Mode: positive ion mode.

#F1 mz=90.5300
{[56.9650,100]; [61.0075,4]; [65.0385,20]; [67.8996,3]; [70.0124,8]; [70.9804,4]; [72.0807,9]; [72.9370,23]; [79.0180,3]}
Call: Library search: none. No confident formula. Retention 3.4 min.

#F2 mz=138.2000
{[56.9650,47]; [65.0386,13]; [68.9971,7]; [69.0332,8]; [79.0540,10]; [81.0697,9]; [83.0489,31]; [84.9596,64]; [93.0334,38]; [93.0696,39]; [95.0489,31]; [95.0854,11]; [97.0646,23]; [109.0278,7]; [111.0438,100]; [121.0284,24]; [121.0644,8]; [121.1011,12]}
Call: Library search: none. No confident formula. Retention 3.4 min.

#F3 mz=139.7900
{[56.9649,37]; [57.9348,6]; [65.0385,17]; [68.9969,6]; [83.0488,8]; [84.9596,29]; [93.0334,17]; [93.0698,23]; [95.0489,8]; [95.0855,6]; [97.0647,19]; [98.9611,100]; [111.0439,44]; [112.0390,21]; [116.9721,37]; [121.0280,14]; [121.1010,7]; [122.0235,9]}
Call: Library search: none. No confident formula. Retention 3.4 min.

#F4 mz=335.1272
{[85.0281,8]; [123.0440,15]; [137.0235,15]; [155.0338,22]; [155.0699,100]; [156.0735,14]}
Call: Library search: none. Ranked ion formulas (unconfirmed): C13H23N2O6S+ 0.15. Small ions: 123.0440 C7H7O2+, 85.0281 C4H5O2+. Retention 3.4 min.

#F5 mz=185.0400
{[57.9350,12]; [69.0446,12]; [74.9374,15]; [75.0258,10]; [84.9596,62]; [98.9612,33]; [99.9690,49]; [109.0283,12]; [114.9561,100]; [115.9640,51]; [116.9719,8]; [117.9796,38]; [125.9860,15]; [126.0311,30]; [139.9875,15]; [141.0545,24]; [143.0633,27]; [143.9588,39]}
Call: Likely inorganic or metal-containing ion. Retention 3.4 min.

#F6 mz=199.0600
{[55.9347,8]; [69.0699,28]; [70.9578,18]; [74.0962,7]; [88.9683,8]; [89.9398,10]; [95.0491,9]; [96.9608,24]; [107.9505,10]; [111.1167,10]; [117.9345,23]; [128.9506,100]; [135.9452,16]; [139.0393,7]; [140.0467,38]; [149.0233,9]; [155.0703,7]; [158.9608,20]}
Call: Ion C9H11O5+, likely [M+H]+ of C9H10O5; structure open. Much of the strong signal is not assigned to this ion. Retention 3.4 min.

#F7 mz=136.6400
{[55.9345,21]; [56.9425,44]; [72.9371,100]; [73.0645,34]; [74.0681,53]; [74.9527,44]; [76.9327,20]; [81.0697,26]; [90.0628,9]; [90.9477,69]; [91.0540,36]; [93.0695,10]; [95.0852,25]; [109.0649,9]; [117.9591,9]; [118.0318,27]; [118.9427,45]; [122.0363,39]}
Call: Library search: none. No confident formula. Retention 3.4 min.

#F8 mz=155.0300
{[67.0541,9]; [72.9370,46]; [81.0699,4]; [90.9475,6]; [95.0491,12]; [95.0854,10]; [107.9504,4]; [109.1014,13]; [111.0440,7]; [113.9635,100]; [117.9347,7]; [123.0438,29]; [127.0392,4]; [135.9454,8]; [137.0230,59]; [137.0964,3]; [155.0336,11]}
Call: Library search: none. No confident formula. Retention 3.4 min.

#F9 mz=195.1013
{[81.0333,27] C5H5O+ (loss of C6H10O2); [83.9296,19]; [89.0594,29]; [107.0490,24] C7H7O+ (loss of C4H8O2); [109.9586,26]; [113.9402,31]; [113.9635,36]; [125.9640,25]; [131.9510,16]; [135.0435,37] C8H7O2+ (loss of C3H8O); [151.0388,24] C8H7O3+ (loss of C3H8); [153.0546,37] C8H9O3+ (loss of C3H6); [154.9666,19]; [163.0393,26]; [163.0751,100] C10H11O2+ (loss of CH4O); [165.0542,38] C9H9O3+ (loss of C2H6); [177.0907,47] C11H13O2+ (loss of H2O); [177.1637,15]}
Call: Ion C11H15O3+, likely [M+H]+ of C11H14O3; structure open. Retention 3.5 min.

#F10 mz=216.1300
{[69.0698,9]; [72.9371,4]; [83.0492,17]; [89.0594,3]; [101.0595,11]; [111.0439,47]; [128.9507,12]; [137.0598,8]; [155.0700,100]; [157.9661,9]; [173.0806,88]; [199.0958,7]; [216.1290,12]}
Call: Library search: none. No confident formula. Retention 3.5 min.

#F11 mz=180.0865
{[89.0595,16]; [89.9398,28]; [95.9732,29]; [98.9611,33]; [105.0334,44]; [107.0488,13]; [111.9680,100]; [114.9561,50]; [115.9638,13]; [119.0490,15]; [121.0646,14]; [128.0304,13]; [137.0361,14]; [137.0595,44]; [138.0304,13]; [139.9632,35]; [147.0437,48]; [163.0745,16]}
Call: Ion C6H14NO5+, likely [M+NH4]+ of C6H10O5; structure open. Much of the strong signal is not assigned to this ion. Retention 3.5 min.

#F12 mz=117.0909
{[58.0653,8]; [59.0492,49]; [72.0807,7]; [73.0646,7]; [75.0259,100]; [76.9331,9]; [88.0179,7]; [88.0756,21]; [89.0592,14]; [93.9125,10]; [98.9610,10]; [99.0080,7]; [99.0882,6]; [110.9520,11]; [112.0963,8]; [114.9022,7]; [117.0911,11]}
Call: Ion C6H13O2+, likely [M+H]+ of C6H12O2; structure open. Retention 3.5 min.

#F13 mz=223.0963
{[127.0619,5]; [129.8888,6]; [135.8325,6]; [138.9596,4]; [143.8612,15]; [145.0647,6] C10H9O+ (loss of C2H6O3); [149.0230,100] C8H5O3+ (loss of C4H10O); [150.0269,6]; [150.8055,22]; [174.8232,3]; [177.0545,9] C10H9O3+ (loss of C2H6O); [177.0906,19] C11H13O2+ (loss of CH2O2); [223.0953,15] precursor}
Call: [M+H]+ of C12H14O4; probably Diethyl phthalate, CCOC(=O)c1ccccc1C(=O)OCC or a near isomer. Retention 3.5 min.
Possible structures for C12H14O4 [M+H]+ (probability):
- 0.35 Diethyl phthalate, CCOC(=O)c1ccccc1C(=O)OCC
- 0.06 3,3-diethoxy-2-benzofuran-1-one, CCOC1(OCC)OC(=O)c2ccccc21
- 0.04 ethyl 2-hydroxy-3-propanoylbenzoate, CCOC(=O)c1cccc(C(=O)CC)c1O
- 0.55 not listed

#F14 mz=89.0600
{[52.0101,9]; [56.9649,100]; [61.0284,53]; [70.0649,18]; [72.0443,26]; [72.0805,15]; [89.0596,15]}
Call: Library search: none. No confident formula. Precursor loses C2H4 to 61.0284. Small ions: 61.0284 C2H5O2+. Retention 3.5 min.

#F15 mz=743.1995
{[185.0414,24] C6H10NaO5+; [221.0424,14] C9H10NaO5+; [383.0931,100] C15H20NaO10+; [383.1377,5]; [384.0981,4]}
Call: Ion formula probably C30H40NaO20+. Retention 3.5 min.

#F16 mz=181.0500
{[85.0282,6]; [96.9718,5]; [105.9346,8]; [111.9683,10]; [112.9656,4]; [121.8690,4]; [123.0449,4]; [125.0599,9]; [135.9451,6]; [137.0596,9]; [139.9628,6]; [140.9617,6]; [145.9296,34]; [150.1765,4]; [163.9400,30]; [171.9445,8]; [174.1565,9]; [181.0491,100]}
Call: Ion formula C9H9O4+; adduct and structure open. This scan alone may not settle the call. Retention 3.6 min.

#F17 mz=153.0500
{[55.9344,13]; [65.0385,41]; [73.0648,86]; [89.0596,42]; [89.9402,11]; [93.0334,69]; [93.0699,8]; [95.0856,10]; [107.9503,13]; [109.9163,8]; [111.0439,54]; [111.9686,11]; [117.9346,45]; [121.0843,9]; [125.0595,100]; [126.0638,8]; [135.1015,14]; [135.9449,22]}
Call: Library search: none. No confident formula. Small ions: 93.0699 C7H9+, 65.0385 C5H5+. Retention 3.6 min.

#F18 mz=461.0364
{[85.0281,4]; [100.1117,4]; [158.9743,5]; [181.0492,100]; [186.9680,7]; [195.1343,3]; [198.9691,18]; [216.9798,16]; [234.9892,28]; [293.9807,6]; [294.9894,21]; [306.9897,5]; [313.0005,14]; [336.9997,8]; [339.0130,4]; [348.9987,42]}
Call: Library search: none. No confident formula. Retention 3.6 min.

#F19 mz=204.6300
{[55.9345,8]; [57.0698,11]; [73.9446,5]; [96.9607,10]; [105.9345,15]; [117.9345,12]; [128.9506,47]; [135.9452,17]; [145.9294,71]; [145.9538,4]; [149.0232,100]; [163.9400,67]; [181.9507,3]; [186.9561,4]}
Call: Likely inorganic or metal-containing ion. Retention 3.6 min.

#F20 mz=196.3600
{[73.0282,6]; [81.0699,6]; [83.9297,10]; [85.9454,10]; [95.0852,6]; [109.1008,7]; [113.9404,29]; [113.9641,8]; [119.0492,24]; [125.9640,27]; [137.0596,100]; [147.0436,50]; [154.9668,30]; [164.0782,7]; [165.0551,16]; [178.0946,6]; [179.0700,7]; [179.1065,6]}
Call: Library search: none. No confident formula. Retention 3.6 min.

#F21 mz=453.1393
{[123.0438,43] C7H7O2+; [139.0388,100] C7H7O3+; [147.0438,11] C9H7O2+; [165.0546,10] C9H9O3+; [181.0494,31] C9H9O4+; [192.0797,7]; [204.2420,6]; [207.0667,7]}
Call: Tentatively Catechin 7-O-glucopyranoside, OCC1OC(Oc2cc(O)c3c(c2)OC(c2ccc(O)c(O)c2)C(O)C3)C(O)C(O)C1O or a related isomer (C21H24O11, [M+H]+). Retention 3.6 min.
Possible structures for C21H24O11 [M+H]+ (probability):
- 0.30 Catechin 7-O-glucopyranoside, OCC1OC(Oc2cc(O)c3c(c2)OC(c2ccc(O)c(O)c2)C(O)C3)C(O)C(O)C1O
- 0.17 Catechin-5-O-glucoside, OCC1OC(Oc2cc(O)cc3c2CC(O)C(c2ccc(O)c(O)c2)O3)C(O)C(O)C1O
- 0.07 Catechin 4'-O-glucopyranoside, OCC1OC(Oc2ccc(C3Oc4cc(O)cc(O)c4CC3O)cc2O)C(O)C(O)C1O
- 0.05 Catechin 3'-glucoside, OCC1OC(Oc2cc(C3Oc4cc(O)cc(O)c4CC3O)ccc2O)C(O)C(O)C1O
- 0.41 not listed

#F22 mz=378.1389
{[85.0282,9] C4H5O2+; [95.0489,9] C6H7O+; [123.0437,13] C7H7O2+; [136.8824,13]; [140.0464,71] C7H8O3+•; [141.0914,4] C8H13O2+; [145.0058,7]; [155.0698,100] C8H11O3+; [156.0728,4]; [156.9581,19]; [156.9724,4]; [158.8894,19]; [160.8562,10]; [181.0490,10] C9H9O4+ (loss of C6H15NO6); [191.1189,6]; [199.0595,59] C9H11O5+ (loss of C6H13NO5); [200.0628,4]; [201.8093,12]}
Call: [M+NH4]+ of C15H20O10; probably Glucosyringic acid, COc1cc(C(=O)O)cc(OC)c1OC1OC(CO)C(O)C(O)C1O or a near isomer. Retention 3.6 min.
Possible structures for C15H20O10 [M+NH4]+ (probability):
- 0.38 Glucosyringic acid, COc1cc(C(=O)O)cc(OC)c1OC1OC(CO)C(O)C(O)C1O
- 0.12 Benzoic acid + 1O, 2MeO, O-Hex, COc1cc(C(=O)OC2OC(CO)C(O)C(O)C2O)cc(OC)c1O
- 0.50 not listed

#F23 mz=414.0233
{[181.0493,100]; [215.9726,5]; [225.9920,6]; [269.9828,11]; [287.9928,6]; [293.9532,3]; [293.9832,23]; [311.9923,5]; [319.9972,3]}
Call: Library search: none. Ranked ion formulas (unconfirmed): C14H12N3O10S+ 0.54. Assuming C14H12N3O10S+: main product ions: 311.9923 C10H6N3O7S+, 287.9928 C8H6N3O7S+, 225.9920 C7H4N3O4S+, 181.0493 C9H9O4+. Retention 3.6 min.

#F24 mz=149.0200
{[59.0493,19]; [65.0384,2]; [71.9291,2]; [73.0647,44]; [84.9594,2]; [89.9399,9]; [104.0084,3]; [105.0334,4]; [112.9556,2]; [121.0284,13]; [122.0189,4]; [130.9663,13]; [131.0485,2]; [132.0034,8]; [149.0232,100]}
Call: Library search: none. No confident formula. Small ions: 65.0384 C5H5+. Retention 3.7 min.

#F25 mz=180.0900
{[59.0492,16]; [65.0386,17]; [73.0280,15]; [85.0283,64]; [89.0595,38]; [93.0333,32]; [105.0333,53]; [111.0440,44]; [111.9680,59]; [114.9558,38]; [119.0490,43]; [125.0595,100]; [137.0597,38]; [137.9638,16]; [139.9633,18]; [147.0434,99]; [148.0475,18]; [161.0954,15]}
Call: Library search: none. No confident formula. Small ions: 111.0440 C6H7O2+, 59.0492 C3H7O+. Retention 3.7 min.

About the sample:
The study covers: Bacteria, Fungi
Instrument: Q Exactive Plus
Preparation in this study: Wood shavings (20 mg) extracted in 50/50 methanol/water overnight; swabs extracted in ethanol; dried and reconstituted in 5% acetonitrile/water with 0.1% formic acid; reverse phase LC-MS/MS on Q Exactive Plus.
Extract: 50% methanol soak
Method: reverse phase LC-MS/MS, Q Exactive Plus
Material: wood shavings extract
Study: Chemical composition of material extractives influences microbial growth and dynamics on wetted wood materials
